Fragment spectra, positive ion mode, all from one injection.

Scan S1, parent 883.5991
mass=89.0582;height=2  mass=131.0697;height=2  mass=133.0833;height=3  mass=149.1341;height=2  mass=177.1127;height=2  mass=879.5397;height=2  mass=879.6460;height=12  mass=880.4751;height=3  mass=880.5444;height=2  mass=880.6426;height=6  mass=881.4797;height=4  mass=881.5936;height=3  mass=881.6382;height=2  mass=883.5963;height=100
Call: Tentative composition C43H88NaO16+. This ion alone may not settle the call. Retention time: 6.8 min.

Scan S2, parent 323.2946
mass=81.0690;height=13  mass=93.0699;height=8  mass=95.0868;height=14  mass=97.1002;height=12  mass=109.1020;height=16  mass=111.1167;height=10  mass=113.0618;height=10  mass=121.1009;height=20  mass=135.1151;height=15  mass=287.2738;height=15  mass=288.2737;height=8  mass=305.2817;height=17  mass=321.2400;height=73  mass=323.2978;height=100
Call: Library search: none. No formula scored well. Precursor loses 2 H2O to 287.2738. By mass alone: 121.1009 C9H13+, 111.1167 C8H15+, 97.1002 C7H13+, 93.0699 C7H9+, 81.0690 C6H9+. Retention time: 6.6 min.

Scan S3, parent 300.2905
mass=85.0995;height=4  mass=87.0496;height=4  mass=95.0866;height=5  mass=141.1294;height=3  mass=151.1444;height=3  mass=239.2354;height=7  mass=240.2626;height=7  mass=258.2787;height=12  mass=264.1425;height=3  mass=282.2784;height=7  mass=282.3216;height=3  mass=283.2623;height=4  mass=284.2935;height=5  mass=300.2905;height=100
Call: The ion is C18H38NO2+. Retention time: 6.7 min.

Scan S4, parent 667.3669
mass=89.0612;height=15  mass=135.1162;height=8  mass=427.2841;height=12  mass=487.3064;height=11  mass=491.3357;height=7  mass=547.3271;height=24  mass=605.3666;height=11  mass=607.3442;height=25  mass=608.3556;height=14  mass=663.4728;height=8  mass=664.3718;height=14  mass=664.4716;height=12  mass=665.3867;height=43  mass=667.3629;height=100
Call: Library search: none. No formula scored well. Precursor loses C2H4O2 to 607.3442, C6H8O6 to 491.3357. By mass alone: 135.1162 C10H15+. Retention time: 6.7 min.

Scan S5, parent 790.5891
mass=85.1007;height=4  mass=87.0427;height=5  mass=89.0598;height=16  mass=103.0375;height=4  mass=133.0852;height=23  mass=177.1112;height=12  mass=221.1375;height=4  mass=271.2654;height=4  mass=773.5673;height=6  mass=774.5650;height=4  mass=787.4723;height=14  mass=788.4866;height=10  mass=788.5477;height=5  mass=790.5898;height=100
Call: Tentative composition C39H84NO14+. A better scan would help confirm this. Retention time: 6.8 min.

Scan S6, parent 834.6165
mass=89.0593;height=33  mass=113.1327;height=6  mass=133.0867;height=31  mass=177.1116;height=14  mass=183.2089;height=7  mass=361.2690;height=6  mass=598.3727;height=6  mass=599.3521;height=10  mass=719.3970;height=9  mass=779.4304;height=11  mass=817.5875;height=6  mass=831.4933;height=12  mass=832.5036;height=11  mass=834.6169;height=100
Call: Tentative composition C41H88NO15+. Retention time: 6.8 min.

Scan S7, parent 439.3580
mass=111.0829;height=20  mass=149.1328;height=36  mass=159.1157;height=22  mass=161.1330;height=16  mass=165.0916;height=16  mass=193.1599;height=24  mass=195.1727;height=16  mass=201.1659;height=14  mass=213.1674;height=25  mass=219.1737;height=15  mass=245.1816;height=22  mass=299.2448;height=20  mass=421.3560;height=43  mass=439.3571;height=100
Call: Tentative composition C30H47O2+. Much of the strong signal is not assigned to this ion. Retention time: 6.7 min.

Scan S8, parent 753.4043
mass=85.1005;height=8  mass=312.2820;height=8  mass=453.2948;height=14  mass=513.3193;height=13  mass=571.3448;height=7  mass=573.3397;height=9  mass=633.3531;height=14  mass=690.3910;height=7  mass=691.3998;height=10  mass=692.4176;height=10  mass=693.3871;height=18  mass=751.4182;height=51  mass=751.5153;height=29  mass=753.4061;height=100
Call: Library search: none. No formula scored well. Precursor loses C6H12O6 to 573.3397. By mass alone: 85.1005 C6H13+. Retention time: 6.7 min.

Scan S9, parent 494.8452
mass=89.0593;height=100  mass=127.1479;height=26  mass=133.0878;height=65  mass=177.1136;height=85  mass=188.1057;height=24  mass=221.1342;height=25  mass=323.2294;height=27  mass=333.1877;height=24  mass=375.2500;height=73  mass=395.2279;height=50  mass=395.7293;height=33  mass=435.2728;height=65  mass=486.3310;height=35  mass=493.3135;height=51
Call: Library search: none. No formula scored well. By mass alone: 127.1479 C9H19+, 89.0593 C4H9O2+. Possible markers: 89.0593 (polyethylene glycol unit). Retention time: 6.7 min.

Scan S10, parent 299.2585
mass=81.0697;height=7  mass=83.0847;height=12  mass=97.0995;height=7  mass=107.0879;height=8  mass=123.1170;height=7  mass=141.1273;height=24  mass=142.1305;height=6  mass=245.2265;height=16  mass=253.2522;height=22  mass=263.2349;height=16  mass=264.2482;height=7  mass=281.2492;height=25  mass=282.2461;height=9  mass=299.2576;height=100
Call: Ion C18H35O3+, likely [M+H]+ of C18H34O3; structure open. Retention time: 6.6 min.

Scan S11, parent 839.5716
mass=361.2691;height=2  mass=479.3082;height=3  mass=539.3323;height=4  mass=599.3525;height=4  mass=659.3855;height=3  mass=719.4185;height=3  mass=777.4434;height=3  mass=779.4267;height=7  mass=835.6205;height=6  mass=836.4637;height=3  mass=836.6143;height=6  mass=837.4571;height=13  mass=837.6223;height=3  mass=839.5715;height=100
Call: Tentative composition C41H84NaO15+. This ion alone may not settle the call. Retention time: 6.8 min.

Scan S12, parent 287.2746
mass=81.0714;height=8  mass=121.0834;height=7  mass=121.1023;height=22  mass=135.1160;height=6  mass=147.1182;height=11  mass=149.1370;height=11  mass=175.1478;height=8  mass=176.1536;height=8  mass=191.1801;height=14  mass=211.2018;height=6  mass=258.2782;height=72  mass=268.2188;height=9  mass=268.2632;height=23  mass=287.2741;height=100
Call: The ion is C21H35+. A better scan would help confirm this. Retention time: 6.6 min.

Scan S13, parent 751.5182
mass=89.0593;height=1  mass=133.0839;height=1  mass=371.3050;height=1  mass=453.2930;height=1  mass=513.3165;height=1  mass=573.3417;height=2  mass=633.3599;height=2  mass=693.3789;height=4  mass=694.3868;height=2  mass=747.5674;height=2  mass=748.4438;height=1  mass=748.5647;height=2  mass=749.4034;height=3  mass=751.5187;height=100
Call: Tentative composition C37H76NaO13+. This ion alone may not settle the call. Retention time: 6.8 min.

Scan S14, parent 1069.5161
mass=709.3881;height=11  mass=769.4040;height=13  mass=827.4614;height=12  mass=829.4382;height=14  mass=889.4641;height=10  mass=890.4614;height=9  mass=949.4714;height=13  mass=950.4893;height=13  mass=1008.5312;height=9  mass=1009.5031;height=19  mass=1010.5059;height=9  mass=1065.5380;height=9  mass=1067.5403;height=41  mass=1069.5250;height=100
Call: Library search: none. No formula scored well. Retention time: 6.7 min.

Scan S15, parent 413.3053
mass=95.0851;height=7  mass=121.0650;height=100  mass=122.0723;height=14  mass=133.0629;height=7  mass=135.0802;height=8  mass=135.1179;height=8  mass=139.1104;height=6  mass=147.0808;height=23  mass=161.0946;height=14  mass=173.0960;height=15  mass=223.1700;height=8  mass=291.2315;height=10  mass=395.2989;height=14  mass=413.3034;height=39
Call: [M+H]+ of C27H40O3; best candidate, uncertain: CC(CCCC(C)C1CCC2C3CCC4=CC(=O)C=CC4(C)C3CCC12C)C(=O)O. Retention time: 6.6 min.
Candidates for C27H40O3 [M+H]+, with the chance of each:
- CC(CCCC(C)C1CCC2C3CCC4=CC(=O)C=CC4(C)C3CCC12C)C(=O)O (0.63)
- CC(CO)CCCC(C)C1C(=O)CC2C3CCC4=CC(=O)C=CC4(C)C3CCC21C (0.10)
- something else (0.27)
Assigned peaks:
- 95.0851: C7H11+
- 121.0650: C8H9O+
- 122.0723: C8H10O+•
- 135.0802: C9H11O+
- 139.1104: C9H15O+
- 147.0808: C10H11O+
- 173.0960: C12H13O+
- 223.1700: C14H23O2+
- 291.2315: C19H31O2+
- 413.3034: precursor

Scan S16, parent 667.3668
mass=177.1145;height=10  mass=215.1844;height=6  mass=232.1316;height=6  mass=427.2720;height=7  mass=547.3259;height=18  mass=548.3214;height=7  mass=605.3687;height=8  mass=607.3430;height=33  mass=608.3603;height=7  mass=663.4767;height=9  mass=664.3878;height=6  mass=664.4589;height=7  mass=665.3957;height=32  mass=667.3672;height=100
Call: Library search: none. No formula scored well. Precursor loses C2H4O2 to 607.3430. Retention time: 6.7 min.

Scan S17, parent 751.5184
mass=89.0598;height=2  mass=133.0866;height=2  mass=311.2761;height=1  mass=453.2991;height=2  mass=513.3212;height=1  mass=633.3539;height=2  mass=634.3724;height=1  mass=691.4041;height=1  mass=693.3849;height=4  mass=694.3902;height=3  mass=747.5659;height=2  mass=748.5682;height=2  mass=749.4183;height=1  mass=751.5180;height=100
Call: Tentative composition C37H76NaO13+. This ion alone may not settle the call. Retention time: 6.8 min.

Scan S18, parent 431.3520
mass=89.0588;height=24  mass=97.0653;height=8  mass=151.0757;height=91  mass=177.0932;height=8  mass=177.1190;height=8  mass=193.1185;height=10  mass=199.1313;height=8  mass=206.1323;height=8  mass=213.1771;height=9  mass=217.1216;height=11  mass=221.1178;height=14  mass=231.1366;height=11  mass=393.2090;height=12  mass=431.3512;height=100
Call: Tentative composition C28H47O3+. Retention time: 6.7 min.
Assigned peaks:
- 97.0653: C6H9O+
- 151.0757: C9H11O2+
- 199.1313: C11H19O3+
- 217.1216: C14H17O2+
- 221.1178: C13H17O3+
- 231.1366: C15H19O2+
- 431.3512: precursor

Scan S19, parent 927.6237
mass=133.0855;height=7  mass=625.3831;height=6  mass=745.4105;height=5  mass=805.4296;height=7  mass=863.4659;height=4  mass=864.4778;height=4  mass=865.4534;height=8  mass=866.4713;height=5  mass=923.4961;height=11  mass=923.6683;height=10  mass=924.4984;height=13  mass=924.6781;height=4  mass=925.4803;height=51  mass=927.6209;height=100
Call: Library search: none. No formula scored well. Retention time: 6.8 min.

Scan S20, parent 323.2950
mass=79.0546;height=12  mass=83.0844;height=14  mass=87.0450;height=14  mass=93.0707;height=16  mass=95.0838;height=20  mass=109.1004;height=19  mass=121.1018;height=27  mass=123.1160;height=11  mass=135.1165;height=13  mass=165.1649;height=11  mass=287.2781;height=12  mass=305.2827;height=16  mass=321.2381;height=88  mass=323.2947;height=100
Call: The ion is C21H39O2+. Retention time: 6.6 min.

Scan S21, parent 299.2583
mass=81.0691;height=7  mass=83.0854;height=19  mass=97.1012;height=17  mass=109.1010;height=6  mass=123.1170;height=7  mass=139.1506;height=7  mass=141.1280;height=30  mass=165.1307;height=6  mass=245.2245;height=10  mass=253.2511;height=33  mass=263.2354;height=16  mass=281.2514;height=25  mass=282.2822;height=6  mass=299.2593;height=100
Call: Ion C18H35O3+, likely [M+H]+ of C18H34O3; structure open. Retention time: 6.6 min.
Candidates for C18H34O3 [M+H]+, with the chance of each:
- 10-Oxooctadecanoic acid, CCCCCCCCC(=O)CCCCCCCCC(=O)O (0.26)
- FA 18:1+1O, CCCCCCCCC1OC1CCCCCCCC(=O)O (0.05)
- something else (0.69)
Assigned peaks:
- 81.0691: C6H9+
- 83.0854: C6H11+
- 97.1012: C7H13+
- 109.1010: C8H13+
- 123.1170: C9H15+
- 141.1280: C9H17O+
- 245.2245: C18H29+ (3 H2O lost)
- 253.2511: C17H33O+ (CH2O2 lost)
- 263.2354: C18H31O+ (2 H2O lost)
- 299.2593: precursor

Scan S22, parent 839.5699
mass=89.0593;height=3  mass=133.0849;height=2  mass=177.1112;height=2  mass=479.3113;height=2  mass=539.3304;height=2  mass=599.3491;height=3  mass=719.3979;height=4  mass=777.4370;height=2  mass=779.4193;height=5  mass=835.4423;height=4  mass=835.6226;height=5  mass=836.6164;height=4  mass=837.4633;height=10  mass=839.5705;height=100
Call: Tentative composition C41H84NaO15+. This ion alone may not settle the call. Retention time: 6.8 min.

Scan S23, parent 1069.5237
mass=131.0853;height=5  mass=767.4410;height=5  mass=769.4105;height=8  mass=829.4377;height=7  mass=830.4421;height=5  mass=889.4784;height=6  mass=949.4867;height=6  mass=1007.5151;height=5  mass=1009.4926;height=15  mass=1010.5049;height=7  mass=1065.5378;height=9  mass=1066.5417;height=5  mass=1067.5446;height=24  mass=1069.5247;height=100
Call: Tentative composition C51H82NaO22+. A better scan would help confirm this. Retention time: 6.7 min.
Assigned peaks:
- 131.0853: C10H11+
- 769.4105: C41H62NaO12+
- 1007.5151: C50H80NaO19+ (CH2O3 lost)
- 1009.4926: C49H78NaO20+ (C2H4O2 lost)
- 1069.5247: precursor

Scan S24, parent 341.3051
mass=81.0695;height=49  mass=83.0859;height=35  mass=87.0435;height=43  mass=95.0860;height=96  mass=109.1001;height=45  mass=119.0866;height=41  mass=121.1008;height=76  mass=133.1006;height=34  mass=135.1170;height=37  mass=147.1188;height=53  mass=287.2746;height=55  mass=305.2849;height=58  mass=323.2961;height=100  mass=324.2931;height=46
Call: Ion C21H41O3+, likely [M+H]+ of C21H40O3; structure open. Retention time: 6.6 min.
Candidates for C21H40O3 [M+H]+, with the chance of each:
- henicosa-12,15-diene-1,2,4-triol, CCCCCC=CCC=CCCCCCCCC(O)CC(O)CO (0.27)
- henicosa-12,15-diene-1,2,3-triol, CCCCCC=CCC=CCCCCCCCCC(O)C(O)CO (0.05)
- something else (0.68)
Assigned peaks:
- 81.0695: C6H9+
- 83.0859: C6H11+
- 87.0435: C4H7O2+
- 95.0860: C7H11+
- 109.1001: C8H13+
- 121.1008: C9H13+
- 133.1006: C10H13+
- 135.1170: C10H15+
- 287.2746: C21H35+ (3 H2O lost)
- 305.2849: C21H37O+ (2 H2O lost)

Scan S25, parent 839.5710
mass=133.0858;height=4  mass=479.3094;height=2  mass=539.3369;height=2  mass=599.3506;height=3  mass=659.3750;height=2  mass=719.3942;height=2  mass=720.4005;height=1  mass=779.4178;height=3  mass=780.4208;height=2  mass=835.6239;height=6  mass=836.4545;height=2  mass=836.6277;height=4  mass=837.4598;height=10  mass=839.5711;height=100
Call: Tentative composition C41H84NaO15+. This ion alone may not settle the call. Retention time: 6.8 min.

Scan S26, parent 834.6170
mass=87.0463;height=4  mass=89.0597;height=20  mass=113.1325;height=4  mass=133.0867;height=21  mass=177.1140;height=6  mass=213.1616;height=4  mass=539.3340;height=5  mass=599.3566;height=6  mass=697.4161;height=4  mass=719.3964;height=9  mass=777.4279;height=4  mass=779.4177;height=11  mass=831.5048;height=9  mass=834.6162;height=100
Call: Tentative composition C41H88NO15+. A better scan would help confirm this. Retention time: 6.8 min.

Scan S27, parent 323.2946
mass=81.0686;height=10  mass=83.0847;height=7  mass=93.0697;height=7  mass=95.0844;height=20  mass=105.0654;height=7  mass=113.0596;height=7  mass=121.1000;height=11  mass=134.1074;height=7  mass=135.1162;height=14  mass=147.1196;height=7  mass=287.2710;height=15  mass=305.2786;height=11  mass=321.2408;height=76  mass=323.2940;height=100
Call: The ion is C21H39O2+. A better scan would help confirm this. Retention time: 6.6 min.

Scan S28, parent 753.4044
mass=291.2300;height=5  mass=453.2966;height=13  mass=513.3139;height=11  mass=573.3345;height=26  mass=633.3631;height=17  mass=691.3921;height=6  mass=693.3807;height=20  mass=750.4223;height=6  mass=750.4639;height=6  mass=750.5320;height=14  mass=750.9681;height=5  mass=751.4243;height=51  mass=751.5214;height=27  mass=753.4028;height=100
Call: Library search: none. No formula scored well. Precursor loses C2H4O2 to 693.3807. Retention time: 6.7 min.

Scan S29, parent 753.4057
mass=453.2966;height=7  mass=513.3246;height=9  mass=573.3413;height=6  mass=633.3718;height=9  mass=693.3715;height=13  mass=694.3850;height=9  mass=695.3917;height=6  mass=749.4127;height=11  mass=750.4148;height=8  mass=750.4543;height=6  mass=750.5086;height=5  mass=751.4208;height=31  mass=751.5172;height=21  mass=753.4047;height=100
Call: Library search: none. No formula scored well. Precursor loses C6H12O6 to 573.3413. Retention time: 6.7 min.

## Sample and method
Organism or sample type: Homo sapiens
Instrument: maXis
Preparation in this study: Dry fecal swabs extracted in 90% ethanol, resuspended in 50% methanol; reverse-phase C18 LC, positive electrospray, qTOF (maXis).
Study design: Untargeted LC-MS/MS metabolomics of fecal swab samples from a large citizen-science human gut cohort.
Run details: extract: 90% ethanol, resuspended in 50% methanol; clinical group: healthy; material: feces
Study: AmericanGut3K dataset
Repository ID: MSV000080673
